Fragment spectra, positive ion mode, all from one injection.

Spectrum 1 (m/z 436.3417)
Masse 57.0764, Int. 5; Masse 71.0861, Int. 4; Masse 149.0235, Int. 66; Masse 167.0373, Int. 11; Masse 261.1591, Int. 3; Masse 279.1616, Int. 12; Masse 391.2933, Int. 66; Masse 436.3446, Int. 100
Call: Ion formula C26H46NO4+; adduct and structure open. This scan alone may not settle the call. Eluted at 327 s.

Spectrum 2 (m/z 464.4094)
Masse 165.0917, Int. 11 C10H13O2+; Masse 343.0264, Int. 4; Masse 429.3755, Int. 100 C29H49O2+ (H2O + NH3 lost); Masse 447.3485, Int. 4; Masse 447.3846, Int. 23 C29H51O3+ (NH3 lost)
Call: Likely formula C29H50O3 ([M+NH4]+, ion C29H54NO3+). Confidence 0.86. Eluted at 328 s.
Chance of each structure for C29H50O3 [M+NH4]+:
0.30 Tocopherylquinone, CC1=C(C)C(=O)C(CCC(C)(O)CCCC(C)CCCC(C)CCCC(C)C)=C(C)C1=O
0.17 Cc1c(C)c2c(c(C)c1O)CCC(C)(CCCC(C)CCCC(C)CCCC(C)(C)O)O2
0.16 Cc1c(O)c(C)c2c(c1CO)OC(C)(CCCC(C)CCCC(C)CCCC(C)C)CC2
0.08 CCCCCCCCCCCCCCCCC(C)(O)CCC1=C(C)C(=O)C(C)=C(C)C1=O
0.29 not listed

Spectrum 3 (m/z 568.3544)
Masse 327.0784, Int. 10 C18H16O4P+; Masse 383.1424, Int. 20 C22H24O4P+; Masse 439.2037, Int. 61 C26H32O4P+; Masse 495.2672, Int. 43 C30H40O4P+ (C4H11N lost); Masse 551.3293, Int. 100 C34H48O4P+ (NH3 lost); Masse 568.3566, Int. 13 C34H51NO4P+ (precursor)
Call: Likely formula C34H47O4P ([M+NH4]+, ion C34H51NO4P+). Confidence 0.90. Eluted at 332 s.
Chance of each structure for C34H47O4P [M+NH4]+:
0.22 bis(2,4-ditert-butylphenyl) phenyl phosphate, CC(C)(C)c1ccc(OP(=O)(Oc2ccccc2)Oc2ccc(C(C)(C)C)cc2C(C)(C)C)c(C(C)(C)C)c1
0.12 CC(C)(C)c1ccc(OP(=O)(Oc2ccc(C(C)(C)C)cc2)Oc2ccc(C(C)(C)C)cc2C(C)(C)C)cc1 (in silico)
0.66 not listed

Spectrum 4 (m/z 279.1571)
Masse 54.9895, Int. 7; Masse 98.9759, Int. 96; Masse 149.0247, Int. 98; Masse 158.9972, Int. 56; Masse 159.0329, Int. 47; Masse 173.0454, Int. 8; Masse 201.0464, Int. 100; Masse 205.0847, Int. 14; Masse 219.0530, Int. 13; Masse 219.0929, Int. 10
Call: Probably not a sample metabolite as such: calcium adduct ion, CaC10H27N2O4+. Confidence 0.73. Eluted at 327 s.

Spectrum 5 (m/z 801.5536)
Masse 203.1423, Int. 6; Masse 219.1736, Int. 100; Masse 728.4606, Int. 6 C44H62N3O6+ (C4H11N lost); Masse 784.5235, Int. 29 C48H70N3O6+ (NH3 lost); Masse 801.5489, Int. 66 C48H73N4O6+ (precursor)
Call: [M+NH4]+ of C48H69N3O6; best candidate, uncertain: Irganox 3114, CC(C)(C)c1cc(Cn2c(=O)n(Cc3cc(C(C)(C)C)c(O)c(C(C)(C)C)c3)c(=O)n(Cc3cc(C(C)(C)C)c(O)c(C(C)(C)C)c3)c2=O)cc(C(C)(C)C)c1O. Confidence 0.66. Eluted at 336 s.
Chance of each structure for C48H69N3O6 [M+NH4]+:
0.66 Irganox 3114, CC(C)(C)c1cc(Cn2c(=O)n(Cc3cc(C(C)(C)C)c(O)c(C(C)(C)C)c3)c(=O)n(Cc3cc(C(C)(C)C)c(O)c(C(C)(C)C)c3)c2=O)cc(C(C)(C)C)c1O
0.34 not listed

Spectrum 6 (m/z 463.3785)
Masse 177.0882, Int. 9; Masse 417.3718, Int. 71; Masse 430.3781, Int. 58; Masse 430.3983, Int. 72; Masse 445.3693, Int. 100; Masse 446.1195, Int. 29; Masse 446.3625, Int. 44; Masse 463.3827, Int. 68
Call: Ion formula probably C29H51O4+. Eluted at 328 s.

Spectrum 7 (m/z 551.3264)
Masse 327.0788, Int. 25 C18H16O4P+; Masse 383.1430, Int. 43 C22H24O4P+; Masse 439.2052, Int. 86 C26H32O4P+; Masse 495.2677, Int. 55 C30H40O4P+ (C4H8 lost); Masse 551.3291, Int. 100 C34H48O4P+ (precursor)
Call: [M+H]+ of C34H47O4P; best candidate, uncertain: bis(2,4-ditert-butylphenyl) phenyl phosphate, CC(C)(C)c1ccc(OP(=O)(Oc2ccccc2)Oc2ccc(C(C)(C)C)cc2C(C)(C)C)c(C(C)(C)C)c1. Confidence 0.55. Eluted at 332 s.
Chance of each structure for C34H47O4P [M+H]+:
0.55 bis(2,4-ditert-butylphenyl) phenyl phosphate, CC(C)(C)c1ccc(OP(=O)(Oc2ccccc2)Oc2ccc(C(C)(C)C)cc2C(C)(C)C)c(C(C)(C)C)c1
0.45 not listed

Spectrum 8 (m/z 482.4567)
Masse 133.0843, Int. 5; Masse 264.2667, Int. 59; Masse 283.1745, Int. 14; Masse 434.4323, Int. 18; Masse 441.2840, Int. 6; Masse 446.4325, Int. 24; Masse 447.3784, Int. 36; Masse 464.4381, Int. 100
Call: Ion formula C30H60NO3+; adduct and structure open. This scan alone may not settle the call. Eluted at 328 s.

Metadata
Sample metadata: method: positive ion mode; run type: pooled QC
Dataset: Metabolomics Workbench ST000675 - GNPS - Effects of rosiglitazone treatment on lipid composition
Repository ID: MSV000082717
